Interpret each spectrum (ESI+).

{"SpectrumId": "F1", "Pepmass": 828.4231, "x": [81.0705, 85.0641, 93.0685, 95.0490, 96.0532, 97.0282, 99.0808, 103.0750, 113.0959, 186.0749, 189.1279, 204.0870, 205.1214, 207.1380, 217.1228, 233.1537, 235.1338, 236.1354, 247.1334, 253.1423, 263.1631, 295.1713, 299.2553, 300.0541, 322.1052, 363.2544, 368.0842, 417.1800, 530.1353, 531.1397, 532.1345, 567.1505, 624.4106, 625.3358, 825.4950, 828.4168], "rel": [2.2, 1.7, 1.9, 20.7, 2.5, 1.8, 2.1, 2.0, 1.8, 2.2, 1.8, 7.4, 2.1, 2.7, 3.8, 3.4, 4.5, 2.5, 1.8, 4.4, 2.1, 1.7, 1.8, 2.0, 2.3, 2.1, 5.7, 2.1, 4.1, 3.7, 2.2, 10.1, 3.5, 1.8, 2.2, 100.0], "assignment": ["C6H9+", "C5H9O+", "", "C6H7O+", "", "C5H5O2+", "C6H11O+", "C5H11O2+", "C7H13O+", "", "C13H17O+", "C8H14NO5+", "", "C13H19O2+", "C14H17O2+", "C15H21O2+", "C14H19O3+", "", "C15H19O3+", "", "", "C20H23O2+", "", "", "", "C22H35O4+", "C12H18NO12+", "", "", "", "", "", "", "C34H50NaO9+", "", "precursor"]}
Annotation: Ion formula probably C42H63NNaO14+. This ion alone may not settle the call. Retention 1544 s.

{"SpectrumId": "F2", "Pepmass": 226.1828, "x": [67.0544, 69.0697, 71.0491, 71.0860, 79.0540, 81.0697, 82.0648, 83.0488, 83.0857, 84.9594, 86.0961, 91.0539, 93.0694, 94.0731, 95.0861, 96.0810, 96.0890, 97.0651, 97.1009, 100.0766, 107.0854, 109.1003, 110.0948, 114.9719, 119.9516, 121.1015, 124.1120, 143.0160, 155.9740, 163.1483, 177.9806, 179.9795, 180.1746, 181.1777, 211.0757, 226.1825], "rel": [20.8, 45.4, 12.3, 16.7, 21.5, 100.0, 10.4, 13.7, 81.1, 19.8, 13.2, 12.3, 27.3, 9.5, 39.9, 12.7, 9.8, 19.0, 29.8, 11.1, 24.6, 9.1, 9.0, 12.2, 10.5, 18.8, 15.7, 10.6, 11.7, 14.9, 16.4, 28.7, 33.2, 15.3, 10.2, 8.8], "assignment": ["C5H7+", "C5H9+", "C4H7O+", "C5H11+", "C6H7+", "C6H9+", "C5H8N+", "C5H7O+", "C6H11+", "", "C5H12N+", "C7H7+", "C7H9+", "", "C7H11+", "C6H10N+", "", "C6H9O+", "C7H13+", "C5H10NO+", "C8H11+", "C8H13+", "", "", "", "C9H13+", "C8H14N+", "", "", "C12H19+ (CH5NO2 lost)", "", "", "C12H22N+ (CH2O2 lost)", "", "", "precursor"]}
Annotation: Ion formula probably C13H24NO2+. Retention 1546 s.

{"SpectrumId": "F3", "Pepmass": 266.1758, "x": [81.0701, 85.0637, 87.0439, 93.0717, 95.0846, 97.0649, 99.0438, 107.0866, 109.0653, 109.1021, 110.9758, 115.0870, 117.0710, 121.1010, 123.0807, 123.0933, 124.0839, 125.0974, 137.0971, 145.0999, 150.1047, 163.1095, 181.1185, 184.1223, 187.1492, 188.1434, 193.1246, 202.9663, 206.0840, 211.0704, 218.0855, 219.9915, 221.0671, 232.0987, 264.1020, 266.1733], "rel": [24.0, 25.0, 12.6, 9.8, 37.1, 16.0, 24.3, 16.2, 11.2, 31.2, 13.0, 14.6, 12.1, 26.1, 79.1, 10.8, 13.0, 29.3, 12.4, 15.8, 12.4, 11.9, 13.3, 11.7, 32.2, 11.4, 15.5, 15.1, 9.4, 9.1, 9.9, 19.5, 11.5, 20.6, 23.8, 100.0], "assignment": ["C6H9+", "C5H9O+", "C4H7O2+", "", "C7H11+", "C6H9O+", "C5H7O2+", "C8H11+", "C7H9O+", "C8H13+", "", "", "C9H9+", "C9H13+", "C8H11O+", "", "", "", "C9H13O+", "", "C10H14O+•", "C9H16NaO+", "", "", "", "C13H18N+ (H7NaO3 lost)", "", "", "", "", "", "", "", "", "", "precursor"]}
Annotation: Ion C13H25NNaO3+, likely [M+Na]+ of C13H25NO3; structure open. This ion alone may not settle the call. Retention 1547 s.

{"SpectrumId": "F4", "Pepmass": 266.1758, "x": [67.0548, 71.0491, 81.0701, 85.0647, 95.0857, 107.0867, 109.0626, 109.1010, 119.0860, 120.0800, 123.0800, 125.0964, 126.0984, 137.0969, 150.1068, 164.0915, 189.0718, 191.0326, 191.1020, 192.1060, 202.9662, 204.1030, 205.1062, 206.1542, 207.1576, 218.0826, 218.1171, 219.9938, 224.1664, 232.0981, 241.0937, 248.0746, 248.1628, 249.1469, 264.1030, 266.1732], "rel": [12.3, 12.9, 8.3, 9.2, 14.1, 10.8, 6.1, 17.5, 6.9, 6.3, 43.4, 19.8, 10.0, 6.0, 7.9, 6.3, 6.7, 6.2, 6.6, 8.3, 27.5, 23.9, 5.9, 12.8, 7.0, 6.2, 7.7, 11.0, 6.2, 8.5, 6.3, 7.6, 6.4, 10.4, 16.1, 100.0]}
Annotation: The ion is C13H25NNaO3+. This ion alone may not settle the call. Retention 1549 s.

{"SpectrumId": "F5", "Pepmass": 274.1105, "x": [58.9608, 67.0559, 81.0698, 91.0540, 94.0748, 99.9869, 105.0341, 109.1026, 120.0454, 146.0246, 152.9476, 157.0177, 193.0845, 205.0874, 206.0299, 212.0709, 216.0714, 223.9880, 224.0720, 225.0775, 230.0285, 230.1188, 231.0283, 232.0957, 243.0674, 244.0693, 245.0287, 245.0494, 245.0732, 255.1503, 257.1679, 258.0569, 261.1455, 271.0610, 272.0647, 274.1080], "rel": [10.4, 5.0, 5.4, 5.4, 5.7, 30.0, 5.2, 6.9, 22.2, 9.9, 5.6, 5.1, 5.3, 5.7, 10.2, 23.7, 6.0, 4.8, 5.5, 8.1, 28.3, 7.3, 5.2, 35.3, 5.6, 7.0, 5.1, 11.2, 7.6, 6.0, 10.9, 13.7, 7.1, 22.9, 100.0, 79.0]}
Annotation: By mass alone: 91.0540 C7H7+, 81.0698 C6H9+. Retention 1550 s.

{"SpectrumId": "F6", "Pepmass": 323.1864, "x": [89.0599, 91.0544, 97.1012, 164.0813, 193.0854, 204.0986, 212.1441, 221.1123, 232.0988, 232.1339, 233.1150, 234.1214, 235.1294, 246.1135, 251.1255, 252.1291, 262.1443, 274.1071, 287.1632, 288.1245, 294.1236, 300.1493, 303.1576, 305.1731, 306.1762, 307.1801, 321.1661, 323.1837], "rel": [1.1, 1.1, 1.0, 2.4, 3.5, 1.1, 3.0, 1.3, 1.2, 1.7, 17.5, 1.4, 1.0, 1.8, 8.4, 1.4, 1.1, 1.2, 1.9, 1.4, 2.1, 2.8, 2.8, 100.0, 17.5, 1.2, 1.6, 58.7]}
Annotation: Precursor loses H2O to 305.1731. Tentative formulas, best first: C16H28NaO5+ (score 0.15, explains 56%). Retention 1553 s.

{"SpectrumId": "F7", "Pepmass": 323.1868, "x": [59.0494, 91.0536, 95.0856, 164.0808, 188.0712, 193.0836, 202.0849, 204.1007, 205.1223, 212.1441, 213.1475, 233.1152, 234.1203, 246.1115, 248.0913, 251.1261, 252.1265, 262.0995, 274.1073, 287.1617, 300.1481, 303.1551, 305.1729, 306.1762, 307.1775, 323.1835], "rel": [1.1, 1.1, 1.1, 2.1, 1.2, 6.5, 1.0, 1.4, 1.7, 2.2, 1.2, 16.7, 3.5, 1.4, 1.0, 9.6, 1.2, 1.1, 1.4, 1.6, 2.2, 2.0, 100.0, 21.1, 4.0, 52.7], "assignment": ["", "", "", "", "", "", "", "", "", "", "", "", "", "", "", "C14H19O4+ (C4H8O lost)", "", "", "", "", "", "", "C18H25O4+ (H2O lost)", "", "", "precursor"]}
Annotation: Ion formula probably C18H27O5+. The call may need more than this one scan. Retention 1554 s.

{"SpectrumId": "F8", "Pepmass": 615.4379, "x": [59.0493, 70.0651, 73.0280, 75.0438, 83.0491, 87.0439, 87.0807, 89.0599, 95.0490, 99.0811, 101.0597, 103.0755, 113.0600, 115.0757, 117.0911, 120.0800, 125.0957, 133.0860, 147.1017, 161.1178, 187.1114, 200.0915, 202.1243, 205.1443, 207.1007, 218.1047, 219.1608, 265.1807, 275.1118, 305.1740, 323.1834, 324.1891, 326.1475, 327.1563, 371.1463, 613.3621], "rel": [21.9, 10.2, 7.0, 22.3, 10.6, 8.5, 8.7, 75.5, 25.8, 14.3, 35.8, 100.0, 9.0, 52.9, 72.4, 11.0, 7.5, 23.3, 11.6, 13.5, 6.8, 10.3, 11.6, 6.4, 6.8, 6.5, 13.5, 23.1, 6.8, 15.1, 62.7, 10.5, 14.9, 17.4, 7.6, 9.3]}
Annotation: By mass alone: 161.1178 C8H17O3+, 99.0811 C6H11O+, 89.0599 C4H9O2+, 87.0439 C4H7O2+, 75.0438 C3H7O2+, 73.0280 C3H5O2+, 70.0651 C4H8N+, 59.0493 C3H7O+. Often a marker: 89.0599 (polyethylene glycol unit); isomers are possible. Retention 1556 s.

{"SpectrumId": "F9", "Pepmass": 615.4374, "x": [59.0489, 69.0695, 70.0651, 75.0435, 85.0647, 87.0445, 87.0801, 89.0600, 95.0488, 97.0645, 99.0798, 101.0594, 101.0977, 103.0752, 104.0787, 113.0598, 115.0755, 117.0915, 120.0822, 133.0858, 147.1019, 161.1180, 175.1334, 181.1233, 191.1274, 200.0913, 205.1428, 219.1580, 265.1143, 265.1796, 305.1747, 323.1827, 326.1496, 327.1555, 347.2408, 613.3608], "rel": [35.7, 4.1, 8.2, 14.7, 6.5, 9.1, 9.0, 57.3, 19.7, 9.0, 16.8, 17.8, 5.2, 100.0, 12.3, 5.1, 18.9, 42.0, 4.0, 12.0, 16.4, 17.9, 4.6, 5.6, 4.9, 5.8, 5.9, 9.5, 4.4, 13.1, 6.0, 34.9, 5.6, 11.8, 5.2, 4.1], "assignment": ["C3H7O+", "C5H9+", "", "C3H7O2+", "C5H9O+", "C4H7O2+", "C5H11O+", "C4H9O2+", "C6H7O+", "C6H9O+", "C6H11O+", "C5H9O2+", "", "C5H11O2+", "", "C6H9O2+", "C6H11O2+", "C6H13O2+", "", "C6H13O3+", "C7H15O3+", "C8H17O3+", "C9H19O3+", "C11H17O2+", "C9H19O4+", "", "C10H21O4+", "C11H23O4+", "", "C16H25O3+", "C18H25O4+", "", "", "", "", ""]}
Annotation: Ion C30H63O12+, likely [M+H]+ of C30H62O12; structure open. Retention 1559 s.

{"SpectrumId": "F10", "Pepmass": 571.4115, "x": [59.0492, 69.0334, 69.0696, 81.0704, 83.0860, 85.0649, 87.0430, 89.0596, 95.0491, 99.0805, 101.0594, 103.0754, 113.0601, 115.0755, 117.0914, 118.0951, 125.0963, 133.0867, 147.1015, 161.1182, 185.1321, 199.1441, 205.1210, 213.1588, 219.1600, 223.1346, 235.1091, 235.1313, 253.1445, 274.2739, 293.1362, 305.1738, 323.1839, 365.2448, 489.2845, 569.3699], "rel": [53.2, 6.6, 8.5, 11.8, 6.4, 13.1, 11.6, 29.6, 40.6, 18.6, 22.5, 100.0, 13.7, 20.8, 58.4, 8.6, 11.2, 10.1, 13.1, 8.5, 5.1, 12.2, 7.5, 8.2, 15.6, 5.1, 5.2, 9.7, 9.8, 18.2, 5.5, 5.3, 18.9, 7.7, 15.0, 5.4], "assignment": ["C3H7O+", "C4H5O+", "C5H9+", "C6H9+", "C6H11+", "C5H9O+", "C4H7O2+", "C4H9O2+", "C6H7O+", "C6H11O+", "C5H9O2+", "C5H11O2+", "C6H9O2+", "C6H11O2+", "C6H13O2+", "", "C8H13O+", "C6H13O3+", "C7H15O3+", "C8H17O3+", "C14H17+", "", "C13H17O2+", "", "C11H23O4+", "C13H19O3+", "", "C14H19O3+", "C14H21O4+", "", "", "C18H25O4+", "", "", "", ""]}
Annotation: Ion C28H59O11+, likely [M+H]+ of C28H58O11; structure open. Retention 1562 s.

{"SpectrumId": "F11", "Pepmass": 588.4383, "x": [59.0488, 69.0693, 85.0654, 87.0446, 87.0798, 89.0594, 95.0492, 99.0809, 101.0599, 101.0962, 103.0755, 104.0788, 113.0603, 115.0757, 117.0912, 118.0936, 119.0849, 123.0795, 125.0966, 139.1113, 147.1026, 161.1175, 168.0663, 175.1322, 181.1222, 182.1251, 205.1444, 219.1603, 223.1691, 233.1732, 265.1793, 305.1712, 323.1834, 383.1368, 429.1912, 575.3204], "rel": [45.9, 4.6, 4.1, 8.4, 9.5, 26.2, 22.8, 11.7, 7.2, 8.4, 83.5, 6.0, 6.8, 21.3, 100.0, 8.0, 3.8, 7.8, 6.3, 3.8, 8.2, 13.6, 3.5, 7.2, 12.9, 5.8, 13.2, 16.9, 4.8, 5.2, 11.8, 4.9, 22.9, 4.9, 3.7, 11.0], "assignment": ["C3H7O+", "C5H9+", "C5H9O+", "C4H7O2+", "C5H11O+", "C4H9O2+", "C6H7O+", "C6H11O+", "C5H9O2+", "C6H13O+", "C5H11O2+", "", "C6H9O2+", "C6H11O2+", "C6H13O2+", "", "", "C8H11O+", "C8H13O+", "", "C7H15O3+", "C8H17O3+", "", "C9H19O3+", "C11H17O2+", "", "C10H21O4+", "C11H23O4+", "C14H23O2+", "C12H25O4+", "C16H25O3+", "", "C18H27O5+", "", "", ""]}
Annotation: Ion C28H62NO11+, likely [M+NH4]+ of C28H58O11; structure open. This scan alone may not settle the call. Retention 1564 s.
Ranked candidates for C28H58O11 [M+NH4]+: CC(CO)OCC(C)OCC(C)OCC(C)OCC(C)OCC(C)OCC(C)OCC(C)OCCOCCO (in silico), p=12%; CC(O)COC(C)COC(C)COC(C)COC(C)COC(C)COC(C)COC(C)COCCOCCO (in silico), p=3%; COCC(O)COC(C)COC(C)COC(C)COC(C)COC(C)COC(C)COC(C)COC(C)CO, p=3%; other, p=82%

{"SpectrumId": "F12", "Pepmass": 571.4113, "x": [59.0491, 67.0546, 69.0333, 73.0652, 81.0703, 85.0640, 87.0438, 87.0800, 89.0598, 95.0490, 95.0852, 99.0801, 101.0601, 101.0970, 103.0756, 104.0789, 113.0607, 115.0752, 116.0790, 117.0912, 125.0966, 147.1007, 149.0973, 161.1176, 175.1319, 188.1419, 199.1125, 199.1795, 213.1279, 219.1593, 235.1342, 274.2741, 275.2784, 279.1618, 299.1116, 323.1830], "rel": [59.1, 6.6, 3.7, 4.0, 4.4, 7.1, 9.2, 7.3, 32.2, 22.0, 6.1, 18.1, 20.5, 4.7, 100.0, 7.4, 13.7, 24.8, 4.3, 77.8, 6.5, 6.9, 5.2, 15.5, 5.6, 4.1, 3.5, 5.5, 3.5, 10.6, 4.1, 27.5, 4.8, 4.8, 3.6, 15.3], "assignment": ["C3H7O+", "C5H7+", "", "", "C6H9+", "C5H9O+", "C4H7O2+", "C5H11O+", "C4H9O2+", "C6H7O+", "C7H11+", "C6H11O+", "C5H9O2+", "C6H13O+", "C5H11O2+", "", "C6H9O2+", "C6H11O2+", "", "C6H13O2+", "C8H13O+", "C7H15O3+", "C10H13O+", "C8H17O3+", "C9H19O3+", "", "", "", "", "C11H23O4+", "C14H19O3+", "", "", "", "", ""]}
Annotation: Ion C28H59O11+, likely [M+H]+ of C28H58O11; structure open. Retention 1565 s.

{"SpectrumId": "F13", "Pepmass": 571.4114, "x": [57.0335, 59.0489, 69.0697, 85.0648, 87.0446, 87.0805, 89.0598, 95.0494, 97.0649, 99.0802, 101.0599, 101.0968, 103.0755, 104.0786, 113.0600, 115.0759, 117.0912, 118.0939, 125.0963, 133.0856, 143.1069, 147.1021, 161.1181, 175.1345, 196.1701, 199.1794, 205.1420, 213.1977, 219.1595, 235.1315, 270.0727, 274.2754, 299.1120, 323.1830, 324.1888, 365.2810], "rel": [3.6, 74.0, 3.2, 9.2, 9.9, 10.0, 24.3, 30.5, 6.0, 14.7, 26.0, 8.2, 100.0, 5.6, 9.5, 22.4, 75.0, 7.9, 8.1, 3.7, 4.7, 11.2, 8.7, 6.1, 11.1, 3.2, 3.1, 6.1, 8.8, 5.1, 8.3, 11.9, 8.4, 11.8, 4.4, 3.5], "assignment": ["", "C3H7O+", "", "C5H9O+", "C4H7O2+", "C5H11O+", "C4H9O2+", "C6H7O+", "C6H9O+", "C6H11O+", "C5H9O2+", "C6H13O+", "C5H11O2+", "", "C6H9O2+", "C6H11O2+", "C6H13O2+", "", "C8H13O+", "", "C8H15O2+", "C7H15O3+", "C8H17O3+", "", "", "", "", "", "C11H23O4+", "C14H19O3+", "", "", "", "", "", ""]}
Annotation: Ion C28H59O11+, likely [M+H]+ of C28H58O11; structure open. Retention 1568 s.

{"SpectrumId": "F14", "Pepmass": 248.0946, "x": [84.9610, 91.0544, 93.0566, 105.0702, 115.9596, 123.0918, 128.0495, 130.0638, 156.0469, 158.0603, 159.0635, 160.0620, 160.0758, 164.0713, 174.0567, 176.0710, 177.0748, 186.0665, 186.0896, 188.0711, 188.1049, 189.0748, 190.0879, 199.0870, 199.1494, 202.1226, 208.0972, 216.0667, 229.1011, 232.1699, 233.0955, 234.0771, 235.0789, 248.0911], "rel": [1.0, 1.1, 1.2, 1.1, 1.3, 7.5, 1.9, 3.0, 2.3, 100.0, 11.2, 1.2, 1.3, 1.6, 1.3, 54.7, 8.6, 1.7, 1.5, 62.3, 2.2, 8.6, 2.0, 5.3, 1.1, 1.1, 1.1, 7.2, 1.0, 1.5, 1.1, 15.8, 3.8, 2.6], "assignment": ["", "", "", "", "", "", "", "", "", "C10H8NO+ (C3H6O3 lost)", "", "", "", "", "", "C10H10NO2+ (C3H4O2 lost)", "", "", "", "C11H10NO2+ (C2H4O2 lost)", "", "", "", "", "", "", "", "C12H10NO3+ (CH4O lost)", "", "", "", "C12H12NO4+ (CH2 lost)", "", "precursor"]}
Annotation: Ion C13H14NO4+, likely [M+H]+ of C13H13NO4; structure open. Retention 1569 s.

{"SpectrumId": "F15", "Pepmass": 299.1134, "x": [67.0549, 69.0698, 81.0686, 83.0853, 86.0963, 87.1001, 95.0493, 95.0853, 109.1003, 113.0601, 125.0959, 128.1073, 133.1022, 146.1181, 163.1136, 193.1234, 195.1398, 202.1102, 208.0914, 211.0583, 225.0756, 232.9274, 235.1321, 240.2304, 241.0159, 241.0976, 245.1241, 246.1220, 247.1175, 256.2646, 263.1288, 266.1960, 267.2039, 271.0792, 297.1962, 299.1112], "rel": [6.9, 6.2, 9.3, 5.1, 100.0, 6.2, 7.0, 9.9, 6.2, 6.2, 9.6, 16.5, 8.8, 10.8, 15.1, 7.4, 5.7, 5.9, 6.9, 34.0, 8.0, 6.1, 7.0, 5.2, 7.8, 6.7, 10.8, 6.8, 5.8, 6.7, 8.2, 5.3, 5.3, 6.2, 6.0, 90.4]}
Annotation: By mass alone: 146.1181 C7H16NO2+, 133.1022 C10H13+, 95.0853 C7H11+, 86.0963 C5H12N+, 83.0853 C6H11+, 69.0698 C5H9+, 67.0549 C5H7+. Often a marker: 86.0963 (leucine or isoleucine immonium); isomers are possible. Retention 1570 s.

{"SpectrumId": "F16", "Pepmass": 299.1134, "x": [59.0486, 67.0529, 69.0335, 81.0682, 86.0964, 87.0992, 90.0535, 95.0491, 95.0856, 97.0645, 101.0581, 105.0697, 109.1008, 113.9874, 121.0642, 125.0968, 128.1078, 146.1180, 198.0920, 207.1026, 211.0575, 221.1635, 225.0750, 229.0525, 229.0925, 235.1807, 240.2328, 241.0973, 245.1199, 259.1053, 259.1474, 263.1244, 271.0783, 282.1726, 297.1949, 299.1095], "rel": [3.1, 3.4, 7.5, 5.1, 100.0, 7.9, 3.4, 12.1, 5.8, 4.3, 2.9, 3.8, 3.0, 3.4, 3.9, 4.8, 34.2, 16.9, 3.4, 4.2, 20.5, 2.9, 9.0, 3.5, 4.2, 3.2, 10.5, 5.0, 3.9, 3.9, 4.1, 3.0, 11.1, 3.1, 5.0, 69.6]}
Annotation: Precursor loses C2H4 to 271.0783. By mass alone: 128.1078 C7H14NO+, 95.0856 C7H11+, 86.0964 C5H12N+. Often a marker: 86.0964 (leucine or isoleucine immonium); isomers are possible. Retention 1572 s.

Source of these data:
Organism: Nocardia
MS platform: maXis
Preparation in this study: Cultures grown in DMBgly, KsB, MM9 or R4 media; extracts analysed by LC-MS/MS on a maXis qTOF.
Strain: IFM0406
Medium: MM9
Data set: Dataset Creation from GNPS Molcular Networking - Pseudomonas, streptomycetes, and Nocardia spp.
Tags: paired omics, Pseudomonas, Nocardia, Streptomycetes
